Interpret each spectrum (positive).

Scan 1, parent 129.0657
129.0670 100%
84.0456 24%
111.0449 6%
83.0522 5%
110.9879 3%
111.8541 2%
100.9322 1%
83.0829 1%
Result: Tentative composition C5H9N2O2+. Confidence 0.62. Observed at 1.7 min.
Structure candidates for C5H10N2O3 [M+H-H2O]+, most likely first: Glutamine, NC(=O)CCC(N)C(=O)O, p=15% | something else, p=85%
Annotated peaks: 129.0670 C5H9N2O2+ (precursor) | 84.0456 C4H6NO+

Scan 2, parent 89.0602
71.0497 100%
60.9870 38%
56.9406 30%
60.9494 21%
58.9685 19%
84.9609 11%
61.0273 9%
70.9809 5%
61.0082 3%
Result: Ion C4H9O2+, likely [M+H]+ of C4H8O2; structure open. Observed at 2.1 min.

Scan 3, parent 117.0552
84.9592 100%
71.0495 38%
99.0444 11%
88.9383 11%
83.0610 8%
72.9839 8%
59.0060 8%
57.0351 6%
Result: Ion formula C5H9O3+; adduct and structure open. Some main peaks are unassigned, so the spectrum may be mixed. Observed at 2.1 min.

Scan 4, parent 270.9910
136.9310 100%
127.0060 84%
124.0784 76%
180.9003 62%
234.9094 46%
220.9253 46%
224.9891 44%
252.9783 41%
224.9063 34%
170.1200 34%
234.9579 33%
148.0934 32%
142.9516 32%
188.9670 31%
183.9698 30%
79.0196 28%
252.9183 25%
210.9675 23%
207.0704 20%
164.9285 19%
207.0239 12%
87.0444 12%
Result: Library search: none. No confident formula. Mass differences fit H2O to 252.9783, C2H4O2 to 210.9675. Observed at 2.2 min.

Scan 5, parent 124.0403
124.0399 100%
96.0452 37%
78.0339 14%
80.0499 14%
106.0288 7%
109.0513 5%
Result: Likely nicotinic acid, O=C(O)c1cccnc1 (C6H5NO2, [M+H]+). Confidence 0.85. Observed at 2.2 min.
Structure candidates for C6H5NO2 [M+H]+, most likely first: nicotinic acid, O=C(O)c1cccnc1, p=85% | something else, p=15%
Annotated peaks: 124.0399 C6H6NO2+ (precursor) | 106.0288 C6H4NO+ | 96.0452 C5H6NO+ | 80.0499 C5H6N+ | 78.0339 C5H4N+

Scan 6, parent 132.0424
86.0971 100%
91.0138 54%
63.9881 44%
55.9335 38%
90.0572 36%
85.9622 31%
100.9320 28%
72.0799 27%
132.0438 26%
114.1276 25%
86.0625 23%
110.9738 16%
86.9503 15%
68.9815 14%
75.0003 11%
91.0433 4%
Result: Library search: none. No confident formula. Observed at 2.2 min.

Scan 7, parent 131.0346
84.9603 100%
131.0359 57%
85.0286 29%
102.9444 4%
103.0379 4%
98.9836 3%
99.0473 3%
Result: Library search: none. No confident formula. Mass differences fit CH2O2 to 85.0286. Observed at 2.2 min.

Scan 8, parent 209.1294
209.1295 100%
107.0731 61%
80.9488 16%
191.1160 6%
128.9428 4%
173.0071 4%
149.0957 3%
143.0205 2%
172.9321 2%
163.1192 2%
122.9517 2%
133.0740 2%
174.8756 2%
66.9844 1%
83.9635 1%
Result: Tentative composition C11H17N2O2+. Confidence 0.65. Observed at 2.2 min.
Annotated peaks: 209.1295 C11H17N2O2+ (precursor) | 149.0957 C10H13O+

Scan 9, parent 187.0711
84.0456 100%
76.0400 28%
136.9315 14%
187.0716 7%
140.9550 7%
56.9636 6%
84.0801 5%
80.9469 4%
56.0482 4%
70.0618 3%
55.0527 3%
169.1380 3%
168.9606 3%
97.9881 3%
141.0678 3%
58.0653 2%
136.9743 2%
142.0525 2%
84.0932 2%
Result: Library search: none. Ranked ion formulas (unconfirmed): C7H11N2O4+ (score 0.34, explains 42%). Observed at 2.3 min.

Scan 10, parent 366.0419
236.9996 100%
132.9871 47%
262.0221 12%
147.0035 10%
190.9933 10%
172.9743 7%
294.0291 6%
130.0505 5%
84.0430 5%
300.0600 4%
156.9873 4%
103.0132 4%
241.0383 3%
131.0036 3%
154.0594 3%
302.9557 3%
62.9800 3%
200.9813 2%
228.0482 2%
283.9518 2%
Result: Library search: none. Ranked ion formulas (unconfirmed): C14H12N3O7S+ (score 0.22, explains 88%). Mass differences fit C5H7NO3 to 236.9996. Observed at 2.5 min.

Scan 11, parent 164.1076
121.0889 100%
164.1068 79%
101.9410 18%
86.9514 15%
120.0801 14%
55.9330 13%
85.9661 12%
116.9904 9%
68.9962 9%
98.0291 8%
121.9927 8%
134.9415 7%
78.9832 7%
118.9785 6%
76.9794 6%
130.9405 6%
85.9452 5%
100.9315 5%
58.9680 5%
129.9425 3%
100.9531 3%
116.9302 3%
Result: Ion C10H14NO+, likely [M+H]+ of C10H13NO; structure open. Confidence 0.75. Observed at 2.5 min.
Structure candidates for C10H13NO [M+H]+, most likely first: 2,3-Dihydro-5,6-dimethyl-1H-pyrrolizine-7-carboxaldehyde, Cc1c(C=O)c2n(c1C)CCC2, p=26% | 2,6-diethylpyridine-4-carbaldehyde, CCc1cc(C=O)cc(CC)n1, p=6% | CC(=O)c1cc(C(C)C)ccn1, p=4% | something else, p=64%
Annotated peaks: 164.1068 C10H14NO+ (precursor) | 120.0801 C8H10N+

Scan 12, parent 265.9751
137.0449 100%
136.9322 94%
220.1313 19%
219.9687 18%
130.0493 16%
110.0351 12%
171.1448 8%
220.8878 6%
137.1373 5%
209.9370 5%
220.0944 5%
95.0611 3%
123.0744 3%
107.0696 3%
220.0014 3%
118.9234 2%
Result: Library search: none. No confident formula. Mass differences fit CH2O2 to 219.9687, C5H7NO3 to 136.9322. Observed at 2.5 min.

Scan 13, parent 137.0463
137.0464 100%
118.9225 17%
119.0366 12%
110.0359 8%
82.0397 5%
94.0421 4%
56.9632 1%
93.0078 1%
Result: Ion C5H5N4O+, likely [M+H]+ of C5H4N4O; structure open. A better scan would help confirm this. Confidence 0.89. Observed at 2.5 min.
Structure candidates for C5H4N4O [M+H]+, most likely first: Hypoxanthine, Oc1ncnc2nc[nH]c12, p=40% | Allopurinol, Oc1ncnc2n[nH]cc12, p=13% | 3H-[1,2,4]triazolo[1,5-c]pyrimidin-7-one, O=c1cc2nc[nH]n2cn1, p=7% | 8H-purin-2-ol, Oc1ncc2c(n1)=NCN=2, p=6% | something else, p=34%
Annotated peaks: 137.0464 C5H5N4O+ (precursor) | 119.0366 C5H3N4+ | 110.0359 C4H4N3O+ | 82.0397 C3H4N3+

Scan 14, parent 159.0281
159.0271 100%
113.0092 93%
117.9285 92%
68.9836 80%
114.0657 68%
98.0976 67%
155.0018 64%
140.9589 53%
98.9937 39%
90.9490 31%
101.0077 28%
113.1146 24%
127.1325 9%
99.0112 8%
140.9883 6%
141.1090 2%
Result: Tentative composition C5H4N4NaO+. This ion alone may not settle the call. Some main peaks are unassigned, so the spectrum may be mixed. Observed at 2.5 min.

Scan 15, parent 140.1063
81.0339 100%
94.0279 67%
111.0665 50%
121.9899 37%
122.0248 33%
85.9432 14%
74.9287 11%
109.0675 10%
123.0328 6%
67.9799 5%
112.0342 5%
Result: Tentative composition C6H15NNaO+. This ion alone may not settle the call. Some main peaks are unassigned, so the spectrum may be mixed. Observed at 2.5 min.

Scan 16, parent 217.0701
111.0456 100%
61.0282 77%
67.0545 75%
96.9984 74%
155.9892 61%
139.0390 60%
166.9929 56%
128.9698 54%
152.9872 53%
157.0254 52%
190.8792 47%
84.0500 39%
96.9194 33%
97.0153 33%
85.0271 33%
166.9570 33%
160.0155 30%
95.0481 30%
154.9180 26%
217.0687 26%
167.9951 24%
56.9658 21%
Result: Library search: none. No confident formula. Mass differences fit C5H8O4 to 85.0271. Observed at 2.6 min.

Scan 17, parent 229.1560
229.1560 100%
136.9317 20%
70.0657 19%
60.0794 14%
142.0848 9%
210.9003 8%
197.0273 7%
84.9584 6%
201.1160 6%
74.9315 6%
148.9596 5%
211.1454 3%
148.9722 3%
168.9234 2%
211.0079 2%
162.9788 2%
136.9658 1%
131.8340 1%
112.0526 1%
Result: Tentative composition C11H21N2O3+. The call may need more than this one scan. Observed at 2.6 min.

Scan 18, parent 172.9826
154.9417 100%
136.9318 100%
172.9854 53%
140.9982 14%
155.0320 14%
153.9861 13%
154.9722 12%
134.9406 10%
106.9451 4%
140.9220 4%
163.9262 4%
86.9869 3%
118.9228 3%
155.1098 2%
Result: Reads as inorganic or metal-containing ion. Confidence 0.80. Observed at 2.7 min.

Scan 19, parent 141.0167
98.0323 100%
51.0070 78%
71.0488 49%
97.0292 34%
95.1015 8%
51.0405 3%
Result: Tentative composition C4H6NaO4+. This ion alone may not settle the call. Some main peaks are unassigned, so the spectrum may be mixed. Observed at 2.7 min.

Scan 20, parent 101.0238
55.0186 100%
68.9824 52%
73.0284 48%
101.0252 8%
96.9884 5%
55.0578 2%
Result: Ion formula C4H5O3+; adduct and structure open. Confidence 1.00. Observed at 2.7 min.
Structure candidates, most likely first: Succinic acid, O=C(O)CCC(=O)O as [M+H-H2O]+, p=30% | Succinic anhydride, O=C1CCC(=O)O1 as [M+H]+, p=6% | something else, p=64%
Annotated peaks: 73.0284 C3H5O2+ | 55.0186 C3H3O+

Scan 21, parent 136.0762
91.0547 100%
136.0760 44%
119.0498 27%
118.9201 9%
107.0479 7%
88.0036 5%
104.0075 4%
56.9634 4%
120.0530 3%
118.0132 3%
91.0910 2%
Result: Ion formula C8H10NO+; adduct and structure open. Class: Phenols. A better scan would help confirm this. Confidence 0.98. Observed at 2.9 min.
Annotated peaks: 136.0760 C8H10NO+ (precursor) | 119.0498 C8H7O+ | 91.0547 C7H7+

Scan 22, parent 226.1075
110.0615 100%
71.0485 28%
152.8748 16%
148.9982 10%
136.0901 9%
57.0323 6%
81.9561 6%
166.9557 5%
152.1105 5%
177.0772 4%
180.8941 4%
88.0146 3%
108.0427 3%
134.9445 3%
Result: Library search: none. Ranked ion formulas (unconfirmed): C11H16NO4+ (score 0.38, explains 49%). Observed at 2.9 min.

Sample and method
Organism or sample type: Mus musculus
Instrument: 6545 Q-TOF LC/MS
Health: ARDS (acute respiratory distress syndrome)
Latitude and longitude as deposited: 40.00 N, 83.02 W
Material: bronchoalveolar lavage fluid
Treatment: IL-10 engineered extracellular vesicles
Extract: chloroform-methanol-water (1:3:1)
Study: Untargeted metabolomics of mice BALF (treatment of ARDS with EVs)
